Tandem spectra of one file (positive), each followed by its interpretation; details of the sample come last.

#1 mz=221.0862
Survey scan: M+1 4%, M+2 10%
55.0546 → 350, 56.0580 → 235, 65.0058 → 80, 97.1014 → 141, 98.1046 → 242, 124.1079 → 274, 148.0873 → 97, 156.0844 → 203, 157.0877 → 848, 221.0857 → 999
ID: Composition C9H18NOS2+; not identified further. What was isolated is the M+1 isotope of that ion. RT = 1.1 min Collision energy 30.

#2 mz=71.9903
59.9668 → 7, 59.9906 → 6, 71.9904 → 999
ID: Composition C2H2NS+; not identified further. May be an in-source fragment. RT = 1.1 min Collision energy 30.

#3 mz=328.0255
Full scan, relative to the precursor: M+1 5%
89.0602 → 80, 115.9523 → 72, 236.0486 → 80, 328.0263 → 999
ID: Composition C11H15KNO6S+; not identified further. Another ion of the same compound would help confirm this. RT = 1.7 min Collision energy 30.

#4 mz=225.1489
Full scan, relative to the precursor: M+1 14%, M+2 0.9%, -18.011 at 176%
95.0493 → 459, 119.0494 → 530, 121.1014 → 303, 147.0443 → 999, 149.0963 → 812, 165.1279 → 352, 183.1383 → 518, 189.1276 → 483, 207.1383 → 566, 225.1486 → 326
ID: Neutral losses: H2O to 207.1383, 2 H2O to 189.1276, C2H2O to 183.1383, C2H4O2 to 165.1279. C13H21O3+; most likely C13H20O3 as [M+H]+. No structure assigned. RT = 2.1 min Collision energy 30.

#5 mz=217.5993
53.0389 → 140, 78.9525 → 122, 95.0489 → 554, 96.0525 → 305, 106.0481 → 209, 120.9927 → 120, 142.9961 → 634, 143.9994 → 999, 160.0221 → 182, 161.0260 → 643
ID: Formula: undetermined. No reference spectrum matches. RT = 3.1 min Collision energy 30.

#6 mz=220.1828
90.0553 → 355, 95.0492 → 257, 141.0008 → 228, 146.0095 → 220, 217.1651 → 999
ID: Formula: undetermined. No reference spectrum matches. RT = 3.1 min Collision energy 30.

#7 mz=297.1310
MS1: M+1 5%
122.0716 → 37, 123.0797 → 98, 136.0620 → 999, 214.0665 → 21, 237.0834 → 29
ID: By mass alone: 136.0620 C5H6N5+. Possible markers: 136.0620 (protonated adenine). Candidate ion formulas, none certain: C11H17N6O4+ (score 0.58, explains 83%). Top candidate: [M+H]+ of C11H16N6O4. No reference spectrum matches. RT = 4.5 min Collision energy 30.

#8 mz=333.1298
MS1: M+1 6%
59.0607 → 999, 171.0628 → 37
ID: By mass alone: 59.0607 C2H7N2+. Candidate ion formulas, none certain: C13H21N2O8+ (score 0.80, explains 74%). Top candidate: [M+H]+ of C13H20N2O8. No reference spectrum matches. RT = 5.6 min Collision energy 30.

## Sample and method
Sample origin: Arabidopsis thaliana
Acquired on: Thermo Q Exactive HF hybrid Orbitrap
Material: plant tissue
Method: HILIC amide, positive mode
Study: Arabidopsis Nit1 knockout metabolomics
